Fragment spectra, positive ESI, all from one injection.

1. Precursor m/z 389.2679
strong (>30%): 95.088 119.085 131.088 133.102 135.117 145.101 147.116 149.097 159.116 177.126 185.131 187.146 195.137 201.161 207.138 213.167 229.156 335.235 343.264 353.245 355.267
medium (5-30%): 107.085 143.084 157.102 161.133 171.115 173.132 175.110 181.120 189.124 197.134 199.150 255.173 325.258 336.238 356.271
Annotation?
Composition C24H37O4+; not identified further. A better scan would help confirm this. Eluted at 4.9 min.

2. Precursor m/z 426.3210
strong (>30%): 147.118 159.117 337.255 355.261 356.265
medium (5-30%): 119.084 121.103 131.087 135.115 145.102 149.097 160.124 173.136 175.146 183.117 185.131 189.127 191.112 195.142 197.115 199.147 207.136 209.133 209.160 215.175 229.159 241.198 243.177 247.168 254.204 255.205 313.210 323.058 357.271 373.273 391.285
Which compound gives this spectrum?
Composition C24H44NO5+; not identified further. A better scan would help confirm this. Eluted at 5.0 min.

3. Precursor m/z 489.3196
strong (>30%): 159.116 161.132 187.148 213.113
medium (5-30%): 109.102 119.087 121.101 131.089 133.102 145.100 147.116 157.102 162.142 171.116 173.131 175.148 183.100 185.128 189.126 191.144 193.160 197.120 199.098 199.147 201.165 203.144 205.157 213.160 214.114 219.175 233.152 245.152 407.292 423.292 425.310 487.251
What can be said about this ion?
Composition C29H45O6+; not identified further. A better scan would help confirm this. Eluted at 5.0 min.

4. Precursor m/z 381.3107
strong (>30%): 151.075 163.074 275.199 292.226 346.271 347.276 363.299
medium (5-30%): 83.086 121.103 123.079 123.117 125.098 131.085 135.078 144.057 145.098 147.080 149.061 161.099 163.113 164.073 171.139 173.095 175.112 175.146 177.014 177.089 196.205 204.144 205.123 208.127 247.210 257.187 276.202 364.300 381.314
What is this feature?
Composition C22H41N2O3+; not identified further. A better scan would help confirm this. Eluted at 5.1 min.

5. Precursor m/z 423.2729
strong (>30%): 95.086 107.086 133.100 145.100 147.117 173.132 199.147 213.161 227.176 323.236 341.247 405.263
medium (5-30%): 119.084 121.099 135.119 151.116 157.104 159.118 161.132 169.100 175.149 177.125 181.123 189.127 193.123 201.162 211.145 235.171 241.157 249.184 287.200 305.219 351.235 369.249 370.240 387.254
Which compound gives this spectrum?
Composition C24H39O6+; not identified further. Eluted at 5.1 min.

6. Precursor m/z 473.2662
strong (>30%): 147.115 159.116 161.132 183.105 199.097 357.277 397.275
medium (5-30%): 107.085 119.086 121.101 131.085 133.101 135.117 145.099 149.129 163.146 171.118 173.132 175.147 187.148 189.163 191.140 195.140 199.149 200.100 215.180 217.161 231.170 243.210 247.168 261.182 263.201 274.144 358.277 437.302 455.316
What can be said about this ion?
Small ions: 173.132 C13H17+, 161.132 C12H17+, 149.129 C6H17N2O2+, 135.117 C10H15+, 133.101 C10H13+, 131.085 C10H11+, 119.086 C9H11+. No formula scored well. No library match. Eluted at 5.1 min.

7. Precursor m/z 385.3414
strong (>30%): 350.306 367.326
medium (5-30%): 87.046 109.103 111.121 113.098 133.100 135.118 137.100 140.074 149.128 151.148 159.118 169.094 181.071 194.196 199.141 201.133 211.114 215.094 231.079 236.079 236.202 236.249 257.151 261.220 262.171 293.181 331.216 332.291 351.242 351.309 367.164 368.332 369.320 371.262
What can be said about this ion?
Tentative composition C22H45N2O3+. Eluted at 5.2 min.

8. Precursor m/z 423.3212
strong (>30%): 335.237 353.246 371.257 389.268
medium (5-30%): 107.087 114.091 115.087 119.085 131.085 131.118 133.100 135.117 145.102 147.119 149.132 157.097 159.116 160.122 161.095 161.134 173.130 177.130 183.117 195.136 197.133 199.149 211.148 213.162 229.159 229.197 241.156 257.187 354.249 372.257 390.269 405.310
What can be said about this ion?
Small ions: 157.097 C7H13N2O2+, 149.132 C11H17+, 135.117 C10H15+, 131.118 C6H15N2O+, 115.087 C5H11N2O+. No formula scored well. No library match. Eluted at 5.2 min.

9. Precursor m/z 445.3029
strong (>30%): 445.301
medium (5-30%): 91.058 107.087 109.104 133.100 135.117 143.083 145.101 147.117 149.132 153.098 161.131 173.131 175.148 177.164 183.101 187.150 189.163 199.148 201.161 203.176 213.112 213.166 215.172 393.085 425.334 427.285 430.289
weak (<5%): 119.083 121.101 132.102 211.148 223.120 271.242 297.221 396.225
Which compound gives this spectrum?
Small ions: 149.132 C11H17+, 147.117 C11H15+, 145.101 C11H13+, 135.117 C10H15+, 132.102 C6H14NO2+, 121.101 C9H13+. No formula scored well. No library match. Eluted at 5.2 min.

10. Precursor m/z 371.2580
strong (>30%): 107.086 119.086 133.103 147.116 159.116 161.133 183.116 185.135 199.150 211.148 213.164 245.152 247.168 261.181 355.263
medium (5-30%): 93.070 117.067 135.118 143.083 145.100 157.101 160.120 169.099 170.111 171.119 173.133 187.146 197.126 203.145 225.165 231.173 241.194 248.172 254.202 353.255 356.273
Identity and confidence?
Composition C24H35O3+; not identified further. Eluted at 5.2 min.

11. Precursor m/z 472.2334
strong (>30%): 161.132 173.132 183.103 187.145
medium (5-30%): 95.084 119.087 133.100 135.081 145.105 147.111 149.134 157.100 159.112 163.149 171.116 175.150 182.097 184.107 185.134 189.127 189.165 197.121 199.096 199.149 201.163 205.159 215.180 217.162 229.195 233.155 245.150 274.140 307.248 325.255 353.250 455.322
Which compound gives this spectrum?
Small ions: 173.132 C13H17+, 171.116 C13H15+, 163.149 C12H19+, 161.132 C12H17+, 135.081 C9H11O+. No formula scored well. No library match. Eluted at 5.2 min.

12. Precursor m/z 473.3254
strong (>30%): 107.086 [C8H11+] 119.086 [C9H11+] 135.118 [C10H15+] 145.102 [C11H13+] 147.116 [C11H15+] 149.096 [C10H13O+] 149.134 159.116 161.130 173.133 [C13H17+] 175.147 183.102 [C10H15O3+] 185.132 [C14H17+] 187.147 191.142 [C13H19O+] 199.149 [C15H19+] 201.162 209.154 [C13H21O2+] 213.161 217.158 [C15H21O+] 231.142 233.153 [C15H21O2+] 245.154 [C16H21O2+] 427.325 437.306 [C29H41O3+ (2 H2O lost)] 447.245 455.318 [C29H43O4+ (H2O lost)]
medium (5-30%): 131.087 163.149 [C12H19+] 171.118 [C13H15+] 189.163 [C14H21+] 197.120 205.158 219.173 225.165 [C17H21+] 409.300
Best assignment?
Likely formula C29H44O5 ([M+H]+, ion C29H45O5+). Estimated probability 0.88. Eluted at 5.2 min.

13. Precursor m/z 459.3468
strong (>30%): 183.102 [C10H15O3+]
medium (5-30%): 105.072 121.104 133.102 [C10H13+] 157.104 161.132 [C12H17+] 163.148 [C12H19+] 175.110 182.099 184.105 189.162 201.162 215.140 233.151 251.167
weak (<5%): 121.066 135.119 137.095 145.105 147.082 149.095 150.136 161.095 166.079 169.097 173.135 175.146 187.147 193.155 197.131 221.155 231.134 231.170 253.191 324.163 459.340
What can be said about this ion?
Tentative composition C29H47O4+. Estimated probability 0.77. Eluted at 5.3 min.

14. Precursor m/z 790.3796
strong (>30%): 105.070 [C8H9+] 121.065 [C8H9O+] 267.123 [C14H19O5+] 387.178
medium (5-30%): 106.074 129.055 [C6H9O3+] 147.065 [C6H11O4+] 268.125 388.183 389.188 409.162
weak (<5%): 103.040 111.044 119.050 [C8H7O+] 120.077 121.101 122.069 123.071 127.040 145.047 148.067 203.103 216.101 249.112 250.113 263.090 265.108 281.100 299.132 369.172 404.210 410.166 411.163 590.161
Identity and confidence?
Tentative composition C44H56NO12+. Another ion of the same compound would help confirm this. Estimated probability 0.52. Eluted at 5.3 min.

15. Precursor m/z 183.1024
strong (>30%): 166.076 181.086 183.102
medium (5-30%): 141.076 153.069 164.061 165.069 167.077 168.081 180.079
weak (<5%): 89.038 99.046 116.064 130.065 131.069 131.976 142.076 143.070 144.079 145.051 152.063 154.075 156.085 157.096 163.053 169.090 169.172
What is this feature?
Precursor loses NH3 to 166.076. Small ions: 143.070 C7H11O3+. No formula scored well. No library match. Eluted at 5.3 min.

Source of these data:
Organism: Mus musculus
Instrument: impact
Study design: Mouse caecum tissue extracts were profiled by untargeted LC-MS/MS to study metabolites linked to intestinal FXR agonism and colon cancer. Runs include healthy caecum samples, colorectal cancer samples, solvent blanks, wash runs and standard mixes.
Extract: methanol-water (1:1)
Material: caecum tissue
Method: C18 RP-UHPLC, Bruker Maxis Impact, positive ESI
Health: healthy
Project: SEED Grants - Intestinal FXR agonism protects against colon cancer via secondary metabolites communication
